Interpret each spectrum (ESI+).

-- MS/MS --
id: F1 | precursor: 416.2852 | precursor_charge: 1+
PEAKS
[73.0650,1]
[87.0442,4]
[89.0599,100] C4H9O2+
[90.0632,2]
[107.0704,2]
[131.0706,2]
[133.0861,76] C6H13O3+
[134.0891,2]
[177.1124,25] C8H17O4+
[178.1156,1]
[221.1398,2]
[239.1495,2]
[283.1754,4] C12H27O7+ (C6H15NO2 lost)
[327.2018,4]
[371.2282,29] C16H35O9+ (C2H7N lost)
[372.2307,3]
[416.2855,4] C18H42NO9+ precursor
-> C18H42NO9+; most likely C18H38O9 as [M+NH4]+. No structure assigned. Likely class: Organooxygen compounds. RT 2.5 min.
Ranked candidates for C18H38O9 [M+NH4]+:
  3,6,9,12,15,18,21,24-octaoxahexacosan-1-ol, CCOCCOCCOCCOCCOCCOCCOCCOCCO: 41%
  something else: 59%

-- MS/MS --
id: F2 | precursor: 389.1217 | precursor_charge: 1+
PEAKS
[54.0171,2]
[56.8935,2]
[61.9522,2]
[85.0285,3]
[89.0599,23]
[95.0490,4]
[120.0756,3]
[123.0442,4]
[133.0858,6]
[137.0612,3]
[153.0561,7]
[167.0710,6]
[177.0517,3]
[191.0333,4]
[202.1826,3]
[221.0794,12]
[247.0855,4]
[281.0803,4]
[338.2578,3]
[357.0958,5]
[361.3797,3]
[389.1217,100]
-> Mass differences fit CH4O to 357.0958. By mass alone: 167.0710 C9H11O3+, 123.0442 C7H7O2+, 89.0599 C4H9O2+, 85.0285 C4H5O2+. Possible markers: 89.0599 (polyethylene glycol unit). No confident formula. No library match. RT 2.5 min.

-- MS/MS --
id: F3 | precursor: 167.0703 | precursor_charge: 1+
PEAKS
[55.0184,2] C3H3O+ (C6H8O2 lost)
[56.9653,3]
[57.0340,2] C3H5O+ (C6H6O2 lost)
[67.0546,2] C5H7+ (C4H4O3 lost)
[69.0339,4] C4H5O+ (C5H6O2 lost)
[71.0496,3] C4H7O+ (C5H4O2 lost)
[78.0468,3] C6H6+•
[79.0545,9] C6H7+ (C3H4O3 lost)
[81.0701,6] C6H9+ (C3H2O3 lost)
[83.0494,3] C5H7O+ (C4H4O2 lost)
[84.9601,2]
[91.0544,3] C7H7+ (C2H4O3 lost)
[93.0701,8] C7H9+ (C2H2O3 lost)
[95.0493,5] C6H7O+ (C3H4O2 lost)
[95.0857,5] C7H11+ (C2O3 lost)
[97.0650,3] C6H9O+ (C3H2O2 lost)
[105.0702,2] C8H9+ (CH2O3 lost)
[105.9632,2]
[107.0493,10] C7H7O+ (C2H4O2 lost)
[107.0857,21]
[109.0650,17] C7H9O+ (C2H2O2 lost)
[111.0808,2] C7H11O+ (C2O2 lost)
[121.0649,5] C8H9O+ (CH2O2 lost)
[121.1014,10]
[123.0444,8] C7H7O2+ (C2H4O lost)
[123.0807,4] C8H11O+ (CO2 lost)
[124.0522,5] C7H8O2+•
[125.0600,8] C7H9O2+ (C2H2O lost)
[125.0963,7]
[131.0857,4]
[139.0759,3] C8H11O2+ (CO lost)
[149.0601,6] C9H9O2+ (H2O lost)
[149.0965,12]
[152.0471,4] C8H8O3+•
[162.9689,2]
[167.0706,100] C9H11O3+ precursor
-> C9H11O3+; most likely C9H10O3 as [M+H]+. No structure assigned. RT 2.5 min.

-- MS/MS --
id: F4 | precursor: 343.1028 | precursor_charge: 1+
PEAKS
[69.0339,4] C4H5O+
[81.0338,12] C5H5O+
[85.0288,6] C4H5O2+
[97.0289,2]
[99.0445,3]
[109.0286,7] C6H5O2+
[127.0394,2]
[140.0469,7]
[155.0706,7] C8H11O3+ (C7H8O6 lost)
[171.0660,2]
[181.0499,100] C9H9O4+ (C6H10O5 lost)
[182.0533,5]
[199.0606,4]
[267.0904,1]
[279.0668,1]
[285.1008,2]
[297.0771,1]
[325.0928,9] C15H17O8+ (H2O lost)
-> Tentatively COc1cc(C(=O)OCC2OC(O)C(O)C(O)C2O)cc(OC)c1O or a related isomer (C15H20O10, [M+H-H2O]+). Likely class: Tannins. RT 2.5 min.
Ranked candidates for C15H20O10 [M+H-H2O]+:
  COc1cc(C(=O)OCC2OC(O)C(O)C(O)C2O)cc(OC)c1O: 41%
  Benzoic acid + 1O, 2MeO, O-Hex, COc1cc(C(=O)OC2OC(CO)C(O)C(O)C2O)cc(OC)c1O: 5%
  something else: 54%

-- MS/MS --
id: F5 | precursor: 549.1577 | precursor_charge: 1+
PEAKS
[85.0285,3]
[86.8700,2]
[112.0782,2]
[135.1177,3]
[153.1283,2]
[167.0702,4]
[185.0424,25] C6H10NaO5+
[189.0526,100] C9H10NaO3+
[190.0615,14]
[205.0484,13] C9H10NaO4+
[219.0658,2]
[236.0668,3]
[249.0296,10]
[291.0414,5]
[311.2995,3]
[352.1143,19]
[353.1232,5] C17H21O8+ (C7H9NaO5 lost)
[387.1419,77] C19H24NaO7+ (C5H6O6 lost)
[481.9920,2]
[503.1832,5]
-> Best ion formula, uncertain: C24H30NaO13+. A better scan would help confirm this. RT 2.6 min.

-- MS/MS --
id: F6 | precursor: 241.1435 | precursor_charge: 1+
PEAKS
[69.0702,5] C5H9+ (C8H12O4 lost)
[71.0495,24] C4H7O+ (C9H14O3 lost)
[81.0702,5] C6H9+ (C7H12O4 lost)
[85.0650,6] C5H9O+ (C8H12O3 lost)
[93.0700,5] C7H9+ (C6H12O4 lost)
[95.0492,11] C6H7O+ (C7H14O3 lost)
[97.0649,9] C6H9O+ (C7H12O3 lost)
[98.0602,6]
[99.0442,100] C5H7O2+ (C8H14O2 lost)
[99.0805,16] C6H11O+ (C7H10O3 lost)
[107.0857,6] C8H11+ (C5H10O4 lost)
[109.0650,20] C7H9O+ (C6H12O3 lost)
[111.0808,9] C7H11O+ (C6H10O3 lost)
[119.0858,4] C9H11+ (C4H10O4 lost)
[121.0650,5] C8H9O+ (C5H12O3 lost)
[123.0806,6] C8H11O+ (C5H10O3 lost)
[125.0601,7] C7H9O2+ (C6H12O2 lost)
[126.0552,47]
[127.0592,6]
[127.0754,17] C7H11O2+ (C6H10O2 lost)
[135.0806,10] C9H11O+ (C4H10O3 lost)
[137.0602,6] C8H9O2+ (C5H12O2 lost)
[137.0960,7] C9H13O+ (C4H8O3 lost)
[145.1010,5] C11H13+ (C2H8O4 lost)
[159.1171,6] C12H15+ (CH6O4 lost)
[163.0758,5] C10H11O2+ (C3H10O2 lost)
[163.1122,8] C11H15O+ (C2H6O3 lost)
[165.0912,5] C10H13O2+ (C3H8O2 lost)
[177.0908,4] C11H13O2+ (C2H8O2 lost)
[177.1276,6] C12H17O+ (CH2O2 + H2O lost)
[181.0865,7] C10H13O3+ (C3H8O lost)
[181.1222,13] C11H17O2+ (C2H4O2 lost)
[205.1226,12] C13H17O2+ (2 H2O lost)
[206.1178,6]
[223.1332,33] C13H19O3+ (H2O lost)
[241.1434,20] C13H21O4+ precursor
-> The ion is C13H21O4+. A better scan would help confirm this. RT 2.5 min.
Ranked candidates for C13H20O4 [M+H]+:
  tridecane-2,5,8,11-tetrone, CCC(=O)CCC(=O)CCC(=O)CCC(C)=O: 9%
  tridecane-2,5,8,12-tetrone, CC(=O)CCCC(=O)CCC(=O)CCC(C)=O: 5%
  tridecane-2,5,9,12-tetrone, CC(=O)CCC(=O)CCCC(=O)CCC(C)=O: 5%
  something else: 81%

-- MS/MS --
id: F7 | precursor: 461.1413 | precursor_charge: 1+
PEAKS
[53.9773,2]
[89.0596,4] C4H9O2+
[203.0313,6] C9H8NaO4+
[205.0471,57] C9H10NaO4+
[234.0499,3]
[264.0604,4]
[265.0671,4]
[266.0766,7] C11H15NaO6+•
[431.1317,14] C20H24NaO9+ (CH2O lost)
[461.1430,100] C21H26NaO10+ precursor
-> C21H26NaO10+; most likely C21H26O10 as [M+Na]+. No structure assigned. RT 2.4 min.
Ranked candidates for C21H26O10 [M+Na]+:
  COc1cc(C(O)C(CO)Oc2c(OC)cc(C(=O)C(O)CO)cc2OC)ccc1O (in silico): 16%
  something else: 84%

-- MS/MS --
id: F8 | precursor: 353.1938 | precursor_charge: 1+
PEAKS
[71.9797,1]
[81.0703,1] C6H9+
[93.0703,1] C7H9+
[95.0493,1] C6H7O+
[99.0439,1] C5H7O2+
[106.8955,1]
[107.0855,1] C8H11+
[109.0651,1] C7H9O+
[116.0710,1]
[120.1345,1]
[335.1466,2]
[335.1835,4] C17H28NaO5+ (H2O lost)
[353.1950,100] C17H30NaO6+ precursor
-> Best ion formula, uncertain: C17H30NaO6+. RT 2.5 min.

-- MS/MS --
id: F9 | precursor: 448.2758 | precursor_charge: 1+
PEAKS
[73.0288,4] C3H5O2+
[73.0652,2]
[87.0442,100] C4H7O2+
[89.0599,28] C4H9O2+
[95.0494,3]
[97.0649,3]
[105.1436,1]
[107.0867,2]
[113.0596,12] C6H9O2+
[117.0915,2]
[131.0705,13] C6H11O3+
[133.0861,11] C6H13O3+
[135.0452,2]
[139.0748,2]
[142.1270,2]
[175.0966,4]
[177.1119,3]
[205.0485,2]
[219.1207,2]
[342.1277,2]
[395.2310,2]
-> Best ion formula, uncertain: C18H42NO11+. RT 2.5 min.

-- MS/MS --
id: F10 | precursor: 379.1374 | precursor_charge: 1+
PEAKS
[89.0599,5] C4H9O2+
[91.9457,5]
[97.0279,6] C5H5O2+
[105.0695,7] C8H9+
[107.0852,6] C8H11+
[116.0829,6]
[125.0602,5] C7H9O2+
[167.0708,8] C9H11O3+
[173.0621,6]
[179.0713,7] C10H11O3+
[181.0498,29] C9H9O4+ (C10H14O4 lost)
[207.0656,34] C11H11O4+ (C8H12O4 lost)
[266.2572,5]
[267.8700,6]
[301.1013,6]
[323.9181,6]
[361.1288,30] C19H21O7+ (H2O lost)
[379.1374,100] C19H23O8+ precursor
-> C19H23O8+; most likely C19H22O8 as [M+H]+. No structure assigned. A better scan would help confirm this. RT 2.5 min.
Ranked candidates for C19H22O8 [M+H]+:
  COc1cc(C(=O)C(CO)c2cc(OC)c(O)c(OC)c2)cc(OC)c1O: 15%
  COc1cc(C(=O)C(CO)Oc2c(OC)cccc2OC)cc(OC)c1O: 6%
  something else: 79%

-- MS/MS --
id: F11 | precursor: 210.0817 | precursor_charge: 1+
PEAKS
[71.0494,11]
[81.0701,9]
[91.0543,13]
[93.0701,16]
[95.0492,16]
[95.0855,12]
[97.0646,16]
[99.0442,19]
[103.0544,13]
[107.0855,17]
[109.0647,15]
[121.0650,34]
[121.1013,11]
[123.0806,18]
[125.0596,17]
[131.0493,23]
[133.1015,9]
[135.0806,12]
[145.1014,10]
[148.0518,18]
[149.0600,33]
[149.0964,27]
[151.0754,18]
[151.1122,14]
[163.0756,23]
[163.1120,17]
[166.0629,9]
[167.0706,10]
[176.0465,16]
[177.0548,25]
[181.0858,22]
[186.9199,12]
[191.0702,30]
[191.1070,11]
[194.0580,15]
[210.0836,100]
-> By mass alone: 163.1120 C11H15O+, 149.0964 C10H13O+, 145.1014 C11H13+, 135.0806 C9H11O+, 133.1015 C10H13+. No confident formula. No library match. RT 2.4 min.

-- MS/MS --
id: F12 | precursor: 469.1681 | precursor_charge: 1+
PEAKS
[73.0288,3]
[83.0105,3]
[84.0184,3]
[85.0284,2]
[95.0106,10] C3H4NaO2+
[97.0285,2]
[112.0133,6]
[113.0211,14] C3H6NaO3+
[127.0390,7] C6H7O3+
[140.0468,3]
[155.0705,8] C8H11O3+
[157.0471,2]
[175.0370,7] C8H8NaO3+
[181.0501,5] C9H9O4+
[181.0861,8] C10H13O3+
[185.0423,25] C6H10NaO5+
[193.0858,2]
[201.0374,8] C6H10NaO6+
[203.0530,6] C6H12NaO6+
[207.0661,2]
[209.0816,11] C11H13O4+
[229.0682,10] C8H14NaO6+
[232.0710,65] C11H13NaO4+•
[233.0769,6]
[243.0864,2]
[259.0775,13]
[261.1096,2]
[275.0912,5]
[280.0322,2]
[289.1058,3]
[307.1170,5]
[317.0846,100] C11H18NaO9+ (C9H12O2 lost)
[318.0880,8]
[337.0892,7] C14H18NaO8+ (C6H12O3 lost)
[438.1479,11]
[439.1579,8] C19H28NaO10+ (CH2O lost)
-> Tentatively COc1cc(C=CCO)cc(OC)c1OC(CO)COC1OC(CO)C(O)C(O)C1O or a related isomer (C20H30O11, [M+Na]+). A better scan would help confirm this. RT 2.5 min.
Ranked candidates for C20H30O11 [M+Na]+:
  COc1cc(C=CCO)cc(OC)c1OC(CO)COC1OC(CO)C(O)C(O)C1O: 55%
  something else: 45%

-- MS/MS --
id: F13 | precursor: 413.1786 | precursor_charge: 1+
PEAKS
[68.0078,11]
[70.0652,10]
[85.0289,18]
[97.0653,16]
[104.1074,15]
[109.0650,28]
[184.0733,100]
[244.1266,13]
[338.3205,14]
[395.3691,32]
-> By mass alone: 109.0650 C7H9O+, 104.1074 C5H14NO+, 97.0653 C6H9O+, 85.0289 C4H5O2+, 70.0652 C4H8N+. Possible markers: 104.1074 (choline). No confident formula. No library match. RT 2.5 min.

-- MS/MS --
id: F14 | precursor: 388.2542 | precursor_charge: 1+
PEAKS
[73.0651,1]
[87.0441,4]
[89.0598,100] C4H9O2+
[90.0632,2]
[107.0705,2]
[131.0704,2]
[133.0860,59] C6H13O3+
[134.0893,2]
[177.1123,16] C8H17O4+
[221.1386,2]
[239.1493,1]
[283.1750,2]
[327.2017,2]
[371.2280,13] C16H35O9+ (NH3 lost)
[372.2317,1]
-> [M+NH4]+ of C16H34O9, probably Octaethylene glycol, OCCOCCOCCOCCOCCOCCOCCOCCO. Likely class: Organooxygen compounds. RT 2.5 min.
Ranked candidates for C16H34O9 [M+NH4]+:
  Octaethylene glycol, OCCOCCOCCOCCOCCOCCOCCOCCO: 90%
  something else: 10%

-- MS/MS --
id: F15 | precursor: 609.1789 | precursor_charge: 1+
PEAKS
[71.0495,6] C4H7O+
[81.0337,7] C5H5O+
[205.0473,98] C9H10NaO4+
[241.1147,7]
[244.0543,5]
[267.0842,10] C11H16NaO6+
[390.8612,6]
[447.1254,11] C20H24NaO10+ (C6H10O5 lost)
[475.9635,6]
[609.1808,100] C26H34NaO15+ precursor
-> C26H34NaO15+; most likely C26H34O15 as [M+Na]+. No structure assigned. Likely class: Tannins. A better scan would help confirm this. RT 2.5 min.
Ranked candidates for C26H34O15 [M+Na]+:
  COc1cc(C(=O)OCC2OC(OC(CO)C(O)c3cc(OC)c(O)c(OC)c3)C(O)C(O)C2O)cc(OC)c1O: 28%
  COc1cc(C(=O)OCC2OC(Oc3c(OC)cc(C(O)C(O)CO)cc3OC)C(O)C(O)C2O)cc(OC)c1O (in silico): 10%
  something else: 62%

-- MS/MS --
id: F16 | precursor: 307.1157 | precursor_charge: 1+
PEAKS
[69.0340,5] C4H5O+
[81.0701,2] C6H9+
[83.0495,2] C5H7O+
[85.0286,7] C4H5O2+
[87.0444,7] C4H7O2+
[95.0493,2] C6H7O+
[95.0859,2] C7H11+
[97.0285,2] C5H5O2+
[99.0443,9] C5H7O2+
[105.0702,3] C8H9+
[107.0856,2] C8H11+
[109.0651,6] C7H9O+ (C7H11NaO5 lost)
[113.0603,2] C6H9O2+ (C8H11NaO4 lost)
[123.0809,2] C8H11O+ (C6H9NaO5 lost)
[127.0394,5] C6H7O3+ (C8H13NaO3 lost)
[130.0503,5]
[132.9584,2]
[135.0806,2] C9H11O+ (C5H9NaO5 lost)
[137.0599,7] C8H9O2+ (C6H11NaO4 lost)
[139.0392,7] C7H7O3+ (C7H13NaO3 lost)
[140.0424,2]
[153.0914,2] C9H13O2+ (C5H7NaO4 lost)
[158.9749,3]
[161.0964,2] C11H13O+ (C3H7NaO5 lost)
[163.1120,2] C11H15O+ (C3H5NaO5 lost)
[167.0701,2] C9H11O3+ (C5H9NaO3 lost)
[174.9698,2]
[179.0688,10] C8H12NaO3+ (C6H8O3 lost)
[181.0503,2] C9H9O4+ (C5H11NaO2 lost)
[185.1378,2]
[195.0108,2]
[205.1232,2] C13H17O2+ (CH3NaO4 lost)
[216.9801,5]
[289.1081,4]
[289.1424,15]
[307.1155,100] C14H20NaO6+ precursor
-> C14H20NaO6+; most likely C14H20O6 as [M+Na]+. No structure assigned. A better scan would help confirm this. RT 2.5 min.

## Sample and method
Instrument: Q Exactive
Run type: blank
Method: C18 RP-UHPLC Q Exactive positive
Data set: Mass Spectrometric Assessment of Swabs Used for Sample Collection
